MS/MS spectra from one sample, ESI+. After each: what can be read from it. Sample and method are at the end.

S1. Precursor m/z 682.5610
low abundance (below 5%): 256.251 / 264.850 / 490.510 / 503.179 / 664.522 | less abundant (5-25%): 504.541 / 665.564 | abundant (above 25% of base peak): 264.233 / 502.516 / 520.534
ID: Likely inorganic or metal-containing ion. RT = 24.1 min

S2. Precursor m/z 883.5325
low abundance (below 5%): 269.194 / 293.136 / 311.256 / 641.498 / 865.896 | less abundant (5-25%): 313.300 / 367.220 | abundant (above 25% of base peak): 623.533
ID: Probably PI 38:6, C47H79O13P, as [M+H]+. This scan alone may not settle the call. RT = 24.1 min

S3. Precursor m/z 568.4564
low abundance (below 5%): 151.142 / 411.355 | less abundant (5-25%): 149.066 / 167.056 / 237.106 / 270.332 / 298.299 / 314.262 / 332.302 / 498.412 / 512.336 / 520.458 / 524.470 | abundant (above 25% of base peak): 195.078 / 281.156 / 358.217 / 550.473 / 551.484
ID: Ion formula probably C33H62NO6+. This scan alone may not settle the call. RT = 24.2 min

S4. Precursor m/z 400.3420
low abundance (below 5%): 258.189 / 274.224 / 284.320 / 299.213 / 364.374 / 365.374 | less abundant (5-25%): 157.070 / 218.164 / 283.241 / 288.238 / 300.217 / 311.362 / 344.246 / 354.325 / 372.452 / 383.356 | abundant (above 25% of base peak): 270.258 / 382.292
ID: Ion formula probably C23H46NO4+. This scan alone may not settle the call. RT = 24.2 min

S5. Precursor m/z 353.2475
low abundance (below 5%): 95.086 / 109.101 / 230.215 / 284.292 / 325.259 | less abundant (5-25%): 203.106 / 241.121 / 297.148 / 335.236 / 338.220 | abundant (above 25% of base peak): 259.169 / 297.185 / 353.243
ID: Neutral losses: C4H8 to 297.185. Low-mass fragments fit 109.101 C8H13+, 95.086 C7H11+. RT = 24.2 min

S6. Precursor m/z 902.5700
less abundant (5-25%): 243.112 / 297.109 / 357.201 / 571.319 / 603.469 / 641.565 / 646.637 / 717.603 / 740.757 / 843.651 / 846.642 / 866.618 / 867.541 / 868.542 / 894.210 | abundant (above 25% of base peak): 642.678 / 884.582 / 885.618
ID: Ion formula probably C47H85NO13P+. Another ion of the same compound would help confirm this. RT = 24.3 min

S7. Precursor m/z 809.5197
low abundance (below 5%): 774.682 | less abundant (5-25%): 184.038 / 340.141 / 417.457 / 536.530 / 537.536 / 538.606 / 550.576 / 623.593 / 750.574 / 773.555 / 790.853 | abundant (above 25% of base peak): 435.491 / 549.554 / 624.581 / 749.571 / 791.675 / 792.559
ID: Ion formula probably C41H78O13P+. This scan alone may not settle the call. Some main peaks are unassigned, so the spectrum may be mixed. RT = 24.3 min

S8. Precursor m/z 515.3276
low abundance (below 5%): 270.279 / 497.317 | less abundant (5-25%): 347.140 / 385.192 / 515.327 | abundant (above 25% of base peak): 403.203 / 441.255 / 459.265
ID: Neutral losses: C4H8 to 459.265. Ion formula probably C31H48O4P+. RT = 24.3 min

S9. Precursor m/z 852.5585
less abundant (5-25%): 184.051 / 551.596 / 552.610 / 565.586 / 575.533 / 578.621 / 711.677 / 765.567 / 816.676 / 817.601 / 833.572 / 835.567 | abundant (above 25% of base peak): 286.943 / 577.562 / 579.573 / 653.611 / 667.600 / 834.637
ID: Ion formula probably C43H83NO13P+. This scan alone may not settle the call. RT = 24.5 min

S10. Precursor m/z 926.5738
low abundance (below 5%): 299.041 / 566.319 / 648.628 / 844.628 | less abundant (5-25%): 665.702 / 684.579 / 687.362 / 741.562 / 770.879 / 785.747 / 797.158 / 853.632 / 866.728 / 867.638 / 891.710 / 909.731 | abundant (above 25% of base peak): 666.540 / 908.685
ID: Ion formula probably C49H85NO13P+. RT = 24.5 min

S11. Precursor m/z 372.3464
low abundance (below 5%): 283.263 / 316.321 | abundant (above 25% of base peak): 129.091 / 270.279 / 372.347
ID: Ion formula C22H46NO3+; adduct and structure open. This scan alone may not settle the call. RT = 24.6 min

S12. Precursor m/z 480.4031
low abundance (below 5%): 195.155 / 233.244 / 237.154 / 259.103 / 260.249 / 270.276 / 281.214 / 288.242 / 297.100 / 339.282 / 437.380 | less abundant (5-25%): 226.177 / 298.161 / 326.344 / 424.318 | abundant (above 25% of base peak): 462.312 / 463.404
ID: Ion formula probably C29H54NO4+. RT = 24.7 min

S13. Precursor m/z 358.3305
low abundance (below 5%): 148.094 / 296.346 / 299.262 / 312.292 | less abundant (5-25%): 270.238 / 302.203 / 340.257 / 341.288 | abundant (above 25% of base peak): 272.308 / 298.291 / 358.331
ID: Ion formula probably C21H44NO3+. This scan alone may not settle the call. Some main peaks are unassigned, so the spectrum may be mixed. RT = 24.7 min

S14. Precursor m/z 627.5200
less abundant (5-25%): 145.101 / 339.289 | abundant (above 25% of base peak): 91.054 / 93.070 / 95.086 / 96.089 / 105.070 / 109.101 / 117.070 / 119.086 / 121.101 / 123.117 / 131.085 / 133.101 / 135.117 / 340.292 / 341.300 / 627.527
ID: Low-mass fragments fit 131.085 C10H11+, 119.086 C9H11+, 109.101 C8H13+, 95.086 C7H11+, 91.054 C7H7+. Possible markers: 91.054 (benzyl or tropylium). Tentative formulas, best first: C37H71O7+, score 0.36. RT = 24.7 min

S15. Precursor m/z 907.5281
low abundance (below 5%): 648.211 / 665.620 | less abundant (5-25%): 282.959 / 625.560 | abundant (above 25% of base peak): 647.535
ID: Ion formula probably C49H80O13P+. This scan alone may not settle the call. RT = 24.7 min

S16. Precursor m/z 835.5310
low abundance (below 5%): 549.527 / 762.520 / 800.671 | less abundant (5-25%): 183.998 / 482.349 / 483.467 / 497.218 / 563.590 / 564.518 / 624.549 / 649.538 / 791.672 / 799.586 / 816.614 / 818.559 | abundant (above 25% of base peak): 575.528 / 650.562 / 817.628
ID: Ion formula probably C43H80O13P+. This scan alone may not settle the call. RT = 24.8 min

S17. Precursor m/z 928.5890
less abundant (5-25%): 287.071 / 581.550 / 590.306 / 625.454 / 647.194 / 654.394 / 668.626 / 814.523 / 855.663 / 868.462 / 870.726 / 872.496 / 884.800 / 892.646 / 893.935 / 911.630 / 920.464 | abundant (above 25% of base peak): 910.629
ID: Ion formula probably C49H87NO13P+. RT = 24.9 min

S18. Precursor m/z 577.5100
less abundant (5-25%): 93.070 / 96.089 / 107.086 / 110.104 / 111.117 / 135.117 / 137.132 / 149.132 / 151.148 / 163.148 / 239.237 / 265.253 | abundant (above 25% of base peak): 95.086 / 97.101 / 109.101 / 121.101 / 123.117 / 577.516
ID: Low-mass fragments fit 123.117 C9H15+, 121.101 C9H13+, 109.101 C8H13+, 97.101 C7H13+, 95.086 C7H11+. RT = 24.9 min

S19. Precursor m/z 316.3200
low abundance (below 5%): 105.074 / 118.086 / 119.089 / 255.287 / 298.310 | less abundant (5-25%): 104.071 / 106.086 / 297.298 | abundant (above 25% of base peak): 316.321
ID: Neutral losses: H2O to 298.310. Ion formula probably C19H42NO2+. RT = 25.0 min.
Candidates for C19H38O2 [M+NH4]+, with the chance of each: FA 19:0, CCCCCCCCCCCCCCCCCCC(=O)O (0.30) | Methyl stearate, CCCCCCCCCCCCCCCCCC(=O)OC (0.04) | other (0.66)

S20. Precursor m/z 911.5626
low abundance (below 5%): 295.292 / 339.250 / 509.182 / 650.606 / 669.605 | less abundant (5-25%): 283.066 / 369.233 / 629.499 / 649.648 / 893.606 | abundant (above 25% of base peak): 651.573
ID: Probably PI 40:6, C49H83O13P, as [M+H]+. This scan alone may not settle the call. RT = 25.0 min

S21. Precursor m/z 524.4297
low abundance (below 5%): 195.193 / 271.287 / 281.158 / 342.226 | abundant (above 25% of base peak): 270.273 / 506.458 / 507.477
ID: Ion formula C31H58NO5+; adduct and structure open. This scan alone may not settle the call. Some main peaks are unassigned, so the spectrum may be mixed. RT = 25.1 min

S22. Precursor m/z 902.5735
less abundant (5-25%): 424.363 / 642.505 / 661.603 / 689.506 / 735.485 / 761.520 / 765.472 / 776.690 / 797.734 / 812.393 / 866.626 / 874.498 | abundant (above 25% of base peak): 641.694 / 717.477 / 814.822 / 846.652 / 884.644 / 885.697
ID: Ion formula probably C47H85NO13P+. Some main peaks are unassigned, so the spectrum may be mixed. RT = 25.3 min

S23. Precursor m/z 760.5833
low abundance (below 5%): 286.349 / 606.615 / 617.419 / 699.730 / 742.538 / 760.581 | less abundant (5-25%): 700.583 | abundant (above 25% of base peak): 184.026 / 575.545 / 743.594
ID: Ion formula probably C42H83NO8P+. This scan alone may not settle the call. RT = 25.3 min

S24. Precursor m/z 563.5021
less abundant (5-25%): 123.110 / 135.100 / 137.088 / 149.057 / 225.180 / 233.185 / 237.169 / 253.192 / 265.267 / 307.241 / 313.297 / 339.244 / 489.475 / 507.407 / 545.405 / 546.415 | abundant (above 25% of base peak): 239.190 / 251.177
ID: Ion formula C36H67O4+; adduct and structure open. This scan alone may not settle the call. Some main peaks are unassigned, so the spectrum may be mixed. RT = 25.3 min

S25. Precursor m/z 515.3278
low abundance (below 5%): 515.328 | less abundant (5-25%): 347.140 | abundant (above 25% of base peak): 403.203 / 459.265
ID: Neutral losses: C4H8 to 459.265. Ion C31H48O4P+, likely [M+H]+ of C31H47O4P; structure open. RT = 25.3 min

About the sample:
Source: Homo sapiens
Instrument: LTQ Orbitrap Velos
Preparation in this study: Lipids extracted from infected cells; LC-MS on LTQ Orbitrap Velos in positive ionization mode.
This injection: method: lipidomics, positive ionization, LTQ Orbitrap Velos; time: 24 h post-infection; strain: 2B4; treatment: icSARS-CoV delta ORF6 mutant infection; dose: MOI 5; material: cells
Project: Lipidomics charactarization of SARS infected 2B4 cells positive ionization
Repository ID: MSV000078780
